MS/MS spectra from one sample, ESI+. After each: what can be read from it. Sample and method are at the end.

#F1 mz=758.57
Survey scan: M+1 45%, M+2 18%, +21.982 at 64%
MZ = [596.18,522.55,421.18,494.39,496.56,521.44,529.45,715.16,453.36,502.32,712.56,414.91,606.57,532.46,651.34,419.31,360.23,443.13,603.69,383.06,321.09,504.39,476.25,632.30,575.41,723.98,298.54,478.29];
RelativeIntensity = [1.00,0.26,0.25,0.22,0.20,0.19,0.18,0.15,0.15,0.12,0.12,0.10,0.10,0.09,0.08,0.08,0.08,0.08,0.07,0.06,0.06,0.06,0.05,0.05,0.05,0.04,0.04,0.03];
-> Ion formula probably C42H81NO8P+. This spectrum alone may not be enough to confirm it. Eluted at 2399 s. Collision energy 35.

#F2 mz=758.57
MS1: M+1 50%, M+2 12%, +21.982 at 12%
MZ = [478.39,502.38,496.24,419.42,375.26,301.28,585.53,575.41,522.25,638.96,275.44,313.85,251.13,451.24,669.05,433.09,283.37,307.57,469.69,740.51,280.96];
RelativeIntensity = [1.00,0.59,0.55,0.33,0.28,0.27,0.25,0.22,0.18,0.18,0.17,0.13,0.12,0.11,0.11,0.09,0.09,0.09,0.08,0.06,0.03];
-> Ion formula probably C42H81NO8P+. This spectrum alone may not be enough to confirm it. Eluted at 2910 s. Collision energy 35.

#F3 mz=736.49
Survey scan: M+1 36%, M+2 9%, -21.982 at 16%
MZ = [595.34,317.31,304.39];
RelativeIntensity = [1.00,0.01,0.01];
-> Ion formula probably C41H71NO8P+. This spectrum alone may not be enough to confirm it. Eluted at 2375 s. Collision energy 35.

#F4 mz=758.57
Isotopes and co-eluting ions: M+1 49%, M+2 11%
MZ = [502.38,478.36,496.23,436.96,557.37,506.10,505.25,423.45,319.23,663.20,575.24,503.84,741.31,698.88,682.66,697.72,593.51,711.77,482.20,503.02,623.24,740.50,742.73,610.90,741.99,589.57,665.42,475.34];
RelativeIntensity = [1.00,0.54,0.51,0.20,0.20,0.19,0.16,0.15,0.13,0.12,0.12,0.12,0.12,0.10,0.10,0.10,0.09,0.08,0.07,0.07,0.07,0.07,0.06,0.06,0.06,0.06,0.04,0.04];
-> Ion formula probably C42H81NO8P+. This spectrum alone may not be enough to confirm it. Eluted at 3168 s. Collision energy 35.

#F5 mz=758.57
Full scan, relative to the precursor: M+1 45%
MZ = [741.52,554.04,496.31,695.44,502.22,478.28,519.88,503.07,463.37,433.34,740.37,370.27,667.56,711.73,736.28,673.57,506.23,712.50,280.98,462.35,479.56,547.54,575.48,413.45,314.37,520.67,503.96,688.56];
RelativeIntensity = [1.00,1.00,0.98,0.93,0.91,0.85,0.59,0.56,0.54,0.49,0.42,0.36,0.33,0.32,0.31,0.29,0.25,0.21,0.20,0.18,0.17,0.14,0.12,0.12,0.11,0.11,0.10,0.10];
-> Ion formula probably C42H81NO8P+. This spectrum alone may not be enough to confirm it. Eluted at 3295 s. Collision energy 35.

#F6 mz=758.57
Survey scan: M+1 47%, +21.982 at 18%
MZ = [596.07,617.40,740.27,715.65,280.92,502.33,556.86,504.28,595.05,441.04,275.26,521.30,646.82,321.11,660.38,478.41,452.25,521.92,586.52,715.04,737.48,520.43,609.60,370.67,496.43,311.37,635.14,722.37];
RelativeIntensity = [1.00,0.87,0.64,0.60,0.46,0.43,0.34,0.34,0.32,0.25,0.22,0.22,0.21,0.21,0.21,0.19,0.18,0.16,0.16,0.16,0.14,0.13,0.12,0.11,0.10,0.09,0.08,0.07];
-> Ion formula probably C42H81NO8P+. This spectrum alone may not be enough to confirm it. Eluted at 2278 s. Collision energy 35.

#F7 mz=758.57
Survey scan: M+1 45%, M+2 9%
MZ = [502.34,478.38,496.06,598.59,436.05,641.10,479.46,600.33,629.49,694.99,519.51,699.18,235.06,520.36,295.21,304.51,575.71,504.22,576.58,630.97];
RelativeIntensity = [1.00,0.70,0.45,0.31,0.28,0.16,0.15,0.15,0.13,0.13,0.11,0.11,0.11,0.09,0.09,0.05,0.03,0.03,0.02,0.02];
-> Ion formula probably C42H81NO8P+. This spectrum alone may not be enough to confirm it. Eluted at 3062 s. Collision energy 35.

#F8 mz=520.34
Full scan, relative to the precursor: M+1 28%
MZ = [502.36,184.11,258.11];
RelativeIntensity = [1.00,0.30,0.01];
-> Ion formula probably C26H51NO7P+. This spectrum alone may not be enough to confirm it. Eluted at 2457 s. Collision energy 35.

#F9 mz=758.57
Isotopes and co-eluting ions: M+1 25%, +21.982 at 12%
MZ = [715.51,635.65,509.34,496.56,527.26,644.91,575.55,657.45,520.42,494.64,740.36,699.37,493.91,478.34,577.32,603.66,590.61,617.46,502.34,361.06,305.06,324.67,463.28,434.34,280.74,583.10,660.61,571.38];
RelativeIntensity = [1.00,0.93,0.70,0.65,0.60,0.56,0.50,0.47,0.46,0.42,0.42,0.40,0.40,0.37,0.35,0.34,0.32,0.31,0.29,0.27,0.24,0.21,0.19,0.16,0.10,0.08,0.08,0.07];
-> Ion formula probably C42H81NO8P+. This spectrum alone may not be enough to confirm it. Eluted at 2333 s. Collision energy 35.

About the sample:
Study organism: Spinacia oleracea
Acquired on: LTQ-FT (Thermo Fisher Scientific)
Sample metadata: tissue: leaf; organism: Spinacia oleracea; cultivar: Kanaji
Title: Comparison of leaf metabolites among spinach varieties
Accession: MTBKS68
